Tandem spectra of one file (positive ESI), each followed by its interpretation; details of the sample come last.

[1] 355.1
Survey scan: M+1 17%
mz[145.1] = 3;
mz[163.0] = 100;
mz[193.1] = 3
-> Ion formula C16H19O9+; adduct and structure open. This scan alone may not settle the call. RT = 17.8 min Energy setting: 35.

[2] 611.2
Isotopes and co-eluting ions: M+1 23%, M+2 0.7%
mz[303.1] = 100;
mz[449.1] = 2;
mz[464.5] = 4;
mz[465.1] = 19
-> Ion formula probably C27H31O16+. This scan alone may not settle the call. RT = 20.2 min Energy setting: 35.

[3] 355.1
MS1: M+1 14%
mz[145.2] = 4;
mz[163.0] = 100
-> Ion formula C16H19O9+; adduct and structure open. This scan alone may not settle the call. RT = 17.9 min Energy setting: 35.

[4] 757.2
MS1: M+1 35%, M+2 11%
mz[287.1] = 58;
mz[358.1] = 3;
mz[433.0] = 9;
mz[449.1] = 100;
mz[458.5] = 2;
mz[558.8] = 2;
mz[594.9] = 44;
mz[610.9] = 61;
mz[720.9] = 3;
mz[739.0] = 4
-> Ion formula C33H41O20+; adduct and structure open. This scan alone may not settle the call. RT = 17.3 min Energy setting: 35.

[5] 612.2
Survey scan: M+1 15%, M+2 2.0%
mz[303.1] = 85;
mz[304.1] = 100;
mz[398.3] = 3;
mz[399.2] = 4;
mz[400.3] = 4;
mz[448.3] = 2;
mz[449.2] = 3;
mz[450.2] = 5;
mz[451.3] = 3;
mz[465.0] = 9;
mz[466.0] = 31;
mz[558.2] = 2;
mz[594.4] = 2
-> Ion formula probably C27H31O16+. What was isolated is the M+1 isotope of that ion. RT = 20.2 min Energy setting: 35.

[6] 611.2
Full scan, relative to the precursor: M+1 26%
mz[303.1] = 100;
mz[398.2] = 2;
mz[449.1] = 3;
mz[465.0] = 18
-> Ion formula probably C27H31O16+. This scan alone may not settle the call. RT = 20.2 min Energy setting: 35.

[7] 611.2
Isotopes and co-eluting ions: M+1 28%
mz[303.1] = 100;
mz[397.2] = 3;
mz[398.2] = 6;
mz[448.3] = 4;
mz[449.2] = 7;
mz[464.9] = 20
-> Ion formula probably C27H31O16+. Likely class: Flavonoids. RT = 20.2 min Energy setting: 35.

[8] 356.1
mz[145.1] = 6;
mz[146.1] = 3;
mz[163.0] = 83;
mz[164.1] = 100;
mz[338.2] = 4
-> Ion formula probably C16H19O9+. What was isolated is the M+1 isotope of that ion. RT = 17.9 min Energy setting: 35.

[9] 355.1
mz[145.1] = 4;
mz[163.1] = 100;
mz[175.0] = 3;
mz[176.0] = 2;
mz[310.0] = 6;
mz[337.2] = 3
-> [M+H]+ of C16H18O9; probably Chlorogenic Acid, O=C(C=Cc1ccc(O)c(O)c1)OC1CC(O)(C(=O)O)CC(O)C1O or a near isomer. This scan alone may not settle the call. RT = 18.0 min Energy setting: 35.
Chance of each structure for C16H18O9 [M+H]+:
  0.43 Chlorogenic Acid, O=C(C=Cc1ccc(O)c(O)c1)OC1CC(O)(C(=O)O)CC(O)C1O
  0.10 Cryptochlorogenic acid, O=C(C=Cc1ccc(O)c(O)c1)OC1C(O)CC(O)(C(=O)O)CC1O
  0.08 1-Caffeoylquinic acid, O=C(C=Cc1ccc(O)c(O)c1)OC1(C(=O)O)CC(O)C(O)C(O)C1
  0.03 O=C(C=Cc1ccc(O)c(O)c1)OC1CC(O)C(C(=O)O)C(O)C1O
  0.03 O=C(C=Cc1ccc(O)c(O)c1)OC(=O)C1(O)CC(O)C(O)C(O)C1
  0.33 none of these

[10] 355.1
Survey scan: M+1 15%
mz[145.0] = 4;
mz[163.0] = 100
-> Ion formula C16H19O9+; adduct and structure open. This scan alone may not settle the call. RT = 17.9 min Energy setting: 35.

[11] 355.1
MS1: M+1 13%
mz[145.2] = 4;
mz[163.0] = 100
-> Ion formula C16H19O9+; adduct and structure open. This scan alone may not settle the call. RT = 17.7 min Energy setting: 35.

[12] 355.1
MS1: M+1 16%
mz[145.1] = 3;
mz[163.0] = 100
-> Ion formula C16H19O9+; adduct and structure open. This scan alone may not settle the call. RT = 17.6 min Energy setting: 35.

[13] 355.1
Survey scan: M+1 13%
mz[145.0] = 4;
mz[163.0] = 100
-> Ion formula C16H19O9+; adduct and structure open. This scan alone may not settle the call. RT = 17.8 min Energy setting: 35.

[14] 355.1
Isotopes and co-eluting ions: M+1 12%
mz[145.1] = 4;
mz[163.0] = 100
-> Ion formula C16H19O9+; adduct and structure open. This scan alone may not settle the call. RT = 17.9 min Energy setting: 35.

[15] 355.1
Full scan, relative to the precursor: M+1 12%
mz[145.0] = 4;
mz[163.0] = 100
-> Ion formula C16H19O9+; adduct and structure open. This scan alone may not settle the call. RT = 17.6 min Energy setting: 35.

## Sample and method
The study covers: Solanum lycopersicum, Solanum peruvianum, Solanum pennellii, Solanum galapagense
MS platform: LTQ-FT (Thermo Fisher Scientific)
Run details: cultivar: Micro-Tom; organism: Solanum lycopersicum; tissue: fruit
Title: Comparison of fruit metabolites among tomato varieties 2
